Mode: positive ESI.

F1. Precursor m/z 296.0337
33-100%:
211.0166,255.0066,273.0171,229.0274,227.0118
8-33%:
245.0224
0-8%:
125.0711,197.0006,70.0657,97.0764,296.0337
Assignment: By mass alone: 70.0657 C4H8N+. Formula: undetermined. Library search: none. Retention time: 1.0 min.

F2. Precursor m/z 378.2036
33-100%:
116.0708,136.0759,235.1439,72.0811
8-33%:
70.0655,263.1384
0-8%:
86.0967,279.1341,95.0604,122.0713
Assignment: [M+H]+ of C19H27N3O5; a weak lead is Tyr-Val-Pro, CC(C)C(NC(=O)C(N)Cc1ccc(O)cc1)C(=O)N1CCCC1C(=O)O or something close to it. Likely class: Carboxylic acids and derivatives. Retention time: 0.7 min.
Chance of each structure for C19H27N3O5 [M+H]+: 0.27 Val-Tyr-Pro, CC(C)C(N)C(=O)NC(Cc1ccc(O)cc1)C(=O)N1CCCC1C(=O)O | 0.20 Tyr-Val-Pro, CC(C)C(NC(=O)C(N)Cc1ccc(O)cc1)C(=O)N1CCCC1C(=O)O | 0.53 none of these

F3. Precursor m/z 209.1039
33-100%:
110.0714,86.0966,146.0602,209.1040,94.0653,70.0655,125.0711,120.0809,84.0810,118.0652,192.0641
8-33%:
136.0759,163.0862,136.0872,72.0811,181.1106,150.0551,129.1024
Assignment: Ion formula C9H13N4O2+; adduct and structure open. A better scan would help confirm this. Retention time: 0.6 min.

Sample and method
Sample origin: Bacteroides thetaiotaomicron
Acquired on: Q Exactive
Time: 120 h
Setting: anaerobic culture
Extract: methanol-water (4:1)
Medium: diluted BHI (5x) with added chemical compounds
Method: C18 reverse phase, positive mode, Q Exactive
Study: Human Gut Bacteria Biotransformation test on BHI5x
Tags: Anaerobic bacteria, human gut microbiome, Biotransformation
